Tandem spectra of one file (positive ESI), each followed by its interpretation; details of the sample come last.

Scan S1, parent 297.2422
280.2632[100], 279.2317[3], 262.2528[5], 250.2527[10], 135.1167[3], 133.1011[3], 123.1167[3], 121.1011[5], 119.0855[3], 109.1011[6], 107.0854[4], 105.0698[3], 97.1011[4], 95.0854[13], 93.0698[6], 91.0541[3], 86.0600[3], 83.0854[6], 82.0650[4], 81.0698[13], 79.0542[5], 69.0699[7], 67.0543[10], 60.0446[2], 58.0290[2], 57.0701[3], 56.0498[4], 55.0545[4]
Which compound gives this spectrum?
Composition C18H33O3+; not identified further. Much of the strong signal is not assigned to this ion. tR 5.8 min.

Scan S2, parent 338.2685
338.2695[30] [precursor], 321.2646[11], 320.2580[100] [C20H34NO2+ (H2O lost)], 277.2157[5] [C18H29O2+ (C2H7NO lost)], 241.1976[4], 240.9667[5], 240.1956[27] [C14H26NO2+ (C6H10O lost)], 222.1850[21] [C14H24NO+], 179.1430[12] [C12H19O+], 161.1323[6] [C12H17+], 151.1117[4] [C10H15O+], 135.1168[6] [C10H15+], 133.1012[4], 121.1011[5], 119.0855[4], 109.1012[5] [C8H13+], 107.0855[5] [C8H11+], 105.0699[3], 99.0804[18] [C6H11O+], 95.0855[11] [C7H11+], 93.0698[7] [C7H9+], 83.0854[4] [C6H11+], 81.0699[12] [C6H9+], 79.0541[4], 71.0855[18] [C5H11+], 69.0699[5] [C5H9+], 67.0543[8] [C5H7+], 62.0602[68] [C2H8NO+]
Which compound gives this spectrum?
Likely the lipid NAE 18:3;O (C20H35NO3, [M+H]+). (p = 0.82). tR 5.8 min.

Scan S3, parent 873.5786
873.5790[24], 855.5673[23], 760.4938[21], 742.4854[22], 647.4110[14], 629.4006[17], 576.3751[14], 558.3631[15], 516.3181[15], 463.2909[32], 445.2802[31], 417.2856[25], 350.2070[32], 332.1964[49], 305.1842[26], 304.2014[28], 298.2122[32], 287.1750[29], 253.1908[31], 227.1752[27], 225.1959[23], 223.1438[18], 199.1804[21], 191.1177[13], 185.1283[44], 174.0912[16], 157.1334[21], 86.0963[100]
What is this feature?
Losses from the precursor: H2O to 855.5673. Low-mass fragments fit 157.1334 C8H17N2O+, 86.0963 C5H12N+. Formula: undetermined. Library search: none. tR 5.8 min.

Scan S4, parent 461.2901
401.2686[10] [C25H37O4+ (C2H4O2 lost)], 383.2578[21] [C25H35O3+ (C2H6O3 lost)], 365.2472[16] [C25H33O2+ (C2H8O4 lost)], 311.2004[20] [C21H27O2+], 257.1536[9] [C17H21O2+], 195.1015[30] [C11H15O3+], 190.1672[10], 189.1637[100] [C14H21+], 187.1482[9] [C14H19+], 161.1324[18] [C12H17+], 151.0753[14] [C9H11O2+], 147.1168[17] [C11H15+], 139.1117[18] [C9H15O+], 135.1168[87] [C10H15+], 135.0806[10] [C9H11O+], 133.1012[39] [C10H13+], 121.1012[30], 120.0889[9], 119.0855[50] [C9H11+], 113.0961[14] [C7H13O+], 109.1012[16] [C8H13+], 107.0855[29] [C8H11+], 105.0699[15] [C8H9+], 95.0855[26] [C7H11+], 93.0699[23] [C7H9+], 81.0699[32] [C6H9+], 69.0699[9] [C5H9+], 57.0338[12] [C3H5O+]
What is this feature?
Ion C27H41O6+, likely [M+H]+ of C27H40O6; structure open. (p = 0.72). tR 5.9 min.

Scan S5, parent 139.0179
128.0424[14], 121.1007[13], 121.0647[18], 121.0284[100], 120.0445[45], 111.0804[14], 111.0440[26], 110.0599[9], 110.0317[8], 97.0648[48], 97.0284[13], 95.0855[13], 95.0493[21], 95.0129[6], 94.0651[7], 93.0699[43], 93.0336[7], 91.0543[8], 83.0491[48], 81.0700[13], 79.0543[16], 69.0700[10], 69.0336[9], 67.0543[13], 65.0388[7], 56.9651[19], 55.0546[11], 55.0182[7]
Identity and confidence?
Low-mass fragments fit 65.0388 C5H5+, 55.0546 C4H7+. Formula: undetermined. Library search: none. tR 5.9 min.

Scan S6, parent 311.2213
294.2788[81], 294.2160[10], 293.2119[100] [C18H29O3+ (H2O lost)], 292.2628[12], 275.2010[24] [C18H27O2+ (2 H2O lost)], 165.1273[47] [C11H17O+], 147.1168[8] [C11H15+], 137.0597[83] [C8H9O2+], 121.1011[11], 119.0856[7] [C9H11+], 109.1011[8] [C8H13+], 109.0647[50] [C7H9O+], 107.0855[15] [C8H11+], 105.0699[9] [C8H9+], 99.0805[7] [C6H11O+], 97.1012[8] [C7H13+], 95.0854[19] [C7H11+], 95.0491[17] [C6H7O+], 93.0699[13] [C7H9+], 83.0855[19] [C6H11+], 81.0699[34] [C6H9+], 81.0335[14] [C5H5O+], 79.0542[12] [C6H7+], 71.0856[8] [C5H11+], 69.0699[12] [C5H9+], 67.0543[14] [C5H7+], 57.0701[7] [C4H9+], 55.0545[11] [C4H7+]
What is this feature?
Ion C18H31O4+, likely [M+H]+ of C18H30O4; structure open. (p = 0.85). tR 5.9 min.

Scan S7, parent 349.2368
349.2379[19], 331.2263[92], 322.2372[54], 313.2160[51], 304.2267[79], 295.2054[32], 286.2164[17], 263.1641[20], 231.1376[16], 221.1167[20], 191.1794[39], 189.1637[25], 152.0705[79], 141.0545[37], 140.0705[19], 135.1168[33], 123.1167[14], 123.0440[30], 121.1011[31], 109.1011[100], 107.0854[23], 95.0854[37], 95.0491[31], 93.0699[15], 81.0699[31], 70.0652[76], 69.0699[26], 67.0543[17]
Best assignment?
Losses from the precursor: H2O to 331.2263, 2 H2O to 313.2160, 3 H2O to 295.2054. Low-mass fragments fit 141.0545 C7H9O3+, 140.0705 C7H10NO2+, 135.1168 C10H15+, 123.1167 C9H15+, 123.0440 C7H7O2+, 109.1011 C8H13+, 107.0854 C8H11+, 95.0854 C7H11+, 95.0491 C6H7O+, 93.0699 C7H9+, 81.0699 C6H9+, 70.0652 C4H8N+, 69.0699 C5H9+, 67.0543 C5H7+. Formula: undetermined. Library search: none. tR 5.9 min.

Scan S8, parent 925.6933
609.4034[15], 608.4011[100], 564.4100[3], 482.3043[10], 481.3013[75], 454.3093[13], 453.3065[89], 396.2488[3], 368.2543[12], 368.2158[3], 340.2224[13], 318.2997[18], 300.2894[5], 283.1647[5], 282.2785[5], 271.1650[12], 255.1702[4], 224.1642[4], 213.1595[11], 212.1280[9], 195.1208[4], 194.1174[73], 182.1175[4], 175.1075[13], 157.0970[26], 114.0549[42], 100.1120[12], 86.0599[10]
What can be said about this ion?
Low-mass fragments fit 157.0970 C7H13N2O2+, 114.0549 C5H8NO2+, 100.1120 C6H14N+, 86.0599 C4H8NO+. Formula: undetermined. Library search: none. tR 5.9 min.

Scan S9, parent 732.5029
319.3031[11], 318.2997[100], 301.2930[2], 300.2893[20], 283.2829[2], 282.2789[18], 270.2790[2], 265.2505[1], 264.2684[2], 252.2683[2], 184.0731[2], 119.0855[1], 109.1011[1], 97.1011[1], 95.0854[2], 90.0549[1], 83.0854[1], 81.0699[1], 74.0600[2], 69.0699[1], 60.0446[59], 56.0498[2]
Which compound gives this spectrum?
Formula candidates: C42H70NO9+, score 0.51. The first would be C42H69NO9 as [M+H]+. If C42H70NO9+: peaks explained: 318.2997 C18H40NO3+, 300.2893 C18H38NO2+, 282.2789 C18H36NO+, 60.0446 C2H6NO+. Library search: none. tR 5.9 min.

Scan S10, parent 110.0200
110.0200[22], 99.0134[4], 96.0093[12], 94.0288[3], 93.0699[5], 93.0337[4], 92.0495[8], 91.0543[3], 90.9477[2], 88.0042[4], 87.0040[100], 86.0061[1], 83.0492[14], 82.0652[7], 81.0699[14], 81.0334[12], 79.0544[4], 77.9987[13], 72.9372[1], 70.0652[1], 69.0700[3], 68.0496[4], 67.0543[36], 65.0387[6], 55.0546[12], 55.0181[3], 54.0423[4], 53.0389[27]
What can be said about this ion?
Low-mass fragments fit 65.0387 C5H5+. Formula: undetermined. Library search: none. tR 6.0 min.

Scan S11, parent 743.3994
743.3987[2] [precursor], 512.2754[9] [C28H38N3O6+], 424.2305[3], 423.2274[19] [C25H31N2O4+], 396.2357[2], 395.2324[15] [C24H31N2O3+], 355.1656[3], 336.1946[2], 327.1700[3], 308.2940[2], 306.2790[3], 268.1332[2], 263.1390[6] [C14H19N2O3+], 235.1439[7] [C13H19N2O2+], 220.0967[29] [C12H14NO3+], 204.1379[2], 199.1319[2], 193.1053[6], 192.1018[98] [C11H14NO2+], 178.0862[4] [C10H12NO2+], 174.0909[2], 165.1102[5], 164.1069[100] [C10H14NO+], 149.0836[2], 136.0754[5] [C8H10NO+], 135.0804[27] [C9H11O+], 121.0646[4] [C8H9O+], 107.0490[5] [C7H7O+]
Best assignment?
Ion formula probably C42H55N4O8+. (p = 0.78). tR 6.0 min.

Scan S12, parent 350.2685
350.2697[82] [precursor], 331.2266[10], 323.2402[8], 322.2372[67] [C19H32NO3+ (C2H4 lost)], 305.2298[11], 304.2268[93] [C19H30NO2+ (C2H6O lost)], 286.2166[21] [C19H28NO+ (C2H8O2 lost)], 260.2378[6] [C18H30N+ (C3H6O3 lost)], 258.2209[7] [C18H28N+ (C3H8O3 lost)], 207.1744[8] [C14H23O+], 152.0705[98] [C8H10NO2+], 147.1167[8] [C11H15+], 140.0705[23] [C7H10NO2+], 135.1168[11] [C10H15+], 134.0598[7] [C8H8NO+], 133.1010[7] [C10H13+], 123.1168[6] [C9H15+], 121.1011[11], 119.0854[7] [C9H11+], 109.1011[21] [C8H13+], 107.0854[9] [C8H11+], 95.0855[21] [C7H11+], 93.0699[11] [C7H9+], 81.0699[19] [C6H9+], 70.0652[100] [C4H8N+], 69.0700[13] [C5H9+], 67.0543[10] [C5H7+], 57.0338[7] [C3H5O+]
What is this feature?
Ion C21H36NO3+, likely [M+H]+ of C21H35NO3; structure open. (p = 0.77). tR 6.0 min.

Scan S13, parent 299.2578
299.2580[19] [precursor], 282.2788[61], 281.2688[33], 280.2633[100], 263.2360[15] [C18H31O+ (2 H2O lost)], 245.2261[17] [C18H29+ (3 H2O lost)], 155.1430[15] [C10H19O+], 135.1167[15] [C10H15+], 133.1011[14] [C10H13+], 123.1167[18] [C9H15+], 121.1011[26], 111.1168[20] [C8H15+], 109.1012[35] [C8H13+], 107.0855[19] [C8H11+], 97.1012[42] [C7H13+], 95.0855[62] [C7H11+], 93.0699[18] [C7H9+], 85.1011[18] [C6H13+], 83.0855[49] [C6H11+], 81.0699[56] [C6H9+], 79.0542[13] [C6H7+], 71.0855[31] [C5H11+], 69.0699[45] [C5H9+], 67.0543[31] [C5H7+], 62.0602[13], 60.0446[74], 57.0702[38] [C4H9+], 55.0545[18] [C4H7+]
Which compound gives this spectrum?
Ion C18H35O3+, likely [M+H]+ of C18H34O3; structure open. (p = 0.74). tR 6.1 min.
Chance of each structure for C18H34O3 [M+H]+: FA 18:1+1O, CCCCCCCCC1OC1CCCCCCCC(=O)O: 0.08; something else: 0.92

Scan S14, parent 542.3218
542.3236[31] [precursor], 484.2508[6], 483.2478[51] [C23H41NaO7P+ (C3H9N lost)], 359.2549[5] [C21H36NaO3+], 338.2766[4], 337.2734[28] [C21H37O3+], 306.2784[2], 237.0133[70] [C5H11NaO7P+], 219.0027[6] [C5H9NaO6P+], 188.0082[4], 184.1697[3], 146.9817[100] [C2H5NaO4P+], 123.1167[2], 121.1011[2], 120.9660[15], 117.0546[6] [C5H9O3+], 109.1011[4] [C8H13+], 107.0855[2], 104.1069[3], 97.1011[3], 95.0855[7] [C7H11+], 93.0699[3], 86.0964[32] [C5H12N+], 83.0855[4] [C6H11+], 81.0698[8] [C6H9+], 69.0699[6] [C5H9+], 67.0543[5] [C5H7+], 57.0338[3]
What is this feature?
Ion C26H50NNaO7P+, likely [M+Na]+ of C26H50NO7P; structure open. (p = 0.93). tR 6.1 min.

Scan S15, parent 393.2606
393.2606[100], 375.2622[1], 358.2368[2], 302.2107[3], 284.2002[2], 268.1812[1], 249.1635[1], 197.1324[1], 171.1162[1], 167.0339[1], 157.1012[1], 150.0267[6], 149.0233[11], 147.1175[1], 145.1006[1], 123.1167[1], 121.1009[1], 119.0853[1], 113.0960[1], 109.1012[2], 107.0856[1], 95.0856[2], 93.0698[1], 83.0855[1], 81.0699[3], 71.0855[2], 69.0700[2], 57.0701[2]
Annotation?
Ion C21H38NaO5+, likely [M+Na]+ of C21H38O5; structure open. tR 6.1 min.

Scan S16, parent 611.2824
611.2823[100] [precursor], 584.2906[1], 583.2883[8] [C32H40N4NaO5+ (CO lost)], 567.2927[1] [C32H40N4NaO4+ (CO2 lost)], 515.2348[1], 514.2309[5] [C28H33N3NaO5+ (C5H7NO lost)], 492.2288[2], 491.2260[15] [C25H32N4NaO5+], 486.2355[1] [C27H33N3NaO4+], 469.2265[1], 468.2252[5] [C27H31N3NaO3+], 463.2292[1], 455.3106[1], 416.1654[1], 415.1621[5], 395.1763[1], 394.1731[10] [C20H25N3NaO4+], 348.1678[2] [C19H23N3NaO2+], 335.1756[1], 334.1733[8] [C15H25N3NaO4+], 318.1094[1], 295.1049[5] [C15H16N2NaO3+], 237.1208[3] [C10H18N2NaO3+], 194.1178[1], 138.0525[3] [C5H9NNaO2+]
Best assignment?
Ion formula probably C33H40N4NaO6+. (p = 0.58). tR 6.2 min.
Chance of each structure for C33H40N4O6 [M+Na]+: CC(C)C1NC(=O)C2CCCN2C(=O)C(Cc2ccccc2)NC(=O)C(Cc2ccccc2)OC(=O)C2CCCN2C1=O (in silico): 0.13; something else: 0.87

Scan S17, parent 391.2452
391.2451[100] [precursor], 372.3116[1], 317.2086[1], 167.0339[2] [C8H7O4+], 150.0268[1], 149.0233[20] [C8H5O3+], 145.0970[1], 132.0655[3], 131.0855[1], 102.0548[1], 95.0855[1], 88.0757[1], 86.0600[2], 81.0699[1], 71.0856[3] [C5H11+], 69.0700[1], 57.0702[2] [C4H9+]
Which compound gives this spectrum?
Ion formula probably C21H36NaO5+. This scan alone may not settle the call. (p = 0.81). tR 6.2 min.

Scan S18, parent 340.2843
340.2863[95] [precursor], 322.2738[63] [C20H36NO2+ (H2O lost)], 299.1252[17], 298.2740[17] [C18H36NO2+ (C2H2O lost)], 280.2634[9] [C18H34NO+ (C2H4O2 lost)], 262.2527[14] [C18H32N+ (C2H6O3 lost)], 214.1441[8] [C11H20NO3+], 196.1333[9] [C11H18NO2+], 135.1168[10] [C10H15+], 123.1168[9] [C9H15+], 121.1011[11], 109.1011[17] [C8H13+], 107.0855[10] [C8H11+], 97.1012[16] [C7H13+], 96.0887[8], 95.0855[30] [C7H11+], 94.0652[9] [C6H8N+], 93.0699[10] [C7H9+], 83.0855[23] [C6H11+], 81.0699[32] [C6H9+], 72.0444[10] [C3H6NO+], 71.0856[10] [C5H11+], 69.0700[28] [C5H9+], 67.0543[21] [C5H7+], 62.0603[100] [C2H8NO+], 60.0446[14] [C2H6NO+], 57.0701[10] [C4H9+], 55.0545[14] [C4H7+]
Best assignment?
Tentatively the lipid NAE 18:2;O (C20H37NO3, [M+H]+). (p = 0.54). tR 6.2 min.

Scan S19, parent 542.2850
484.2525[1], 483.2480[13] [C23H41NaO7P+ (C2H5NO lost)], 426.2374[1], 359.2556[1], 337.2735[7] [C21H37O3+], 306.2791[4], 264.1592[4] [C15H22NO3+], 238.0166[3], 237.0134[100] [C5H11NaO7P+], 219.0027[9] [C5H9NaO6P+], 199.1691[1], 157.0470[2], 146.9817[25] [C2H5NaO4P+], 120.9661[21], 117.0546[10] [C5H9O3+], 109.1012[1], 104.1069[1], 95.0855[2], 86.0964[9] [C5H12N+], 83.0855[1], 81.0699[3], 69.0699[2], 67.0543[2], 57.0338[1]
Best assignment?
Ion formula probably C25H46NNaO8P+. (p = 0.51). tR 6.2 min.

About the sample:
Organism: Alternaria
Mass spectrometer: Q Exactive
Study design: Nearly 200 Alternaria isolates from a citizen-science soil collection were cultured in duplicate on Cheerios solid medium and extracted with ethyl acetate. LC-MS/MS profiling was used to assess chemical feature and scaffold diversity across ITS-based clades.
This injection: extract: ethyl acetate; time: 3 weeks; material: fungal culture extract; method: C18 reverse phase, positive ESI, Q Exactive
Title: Chemical and Genetic Fungal Diversity
MassIVE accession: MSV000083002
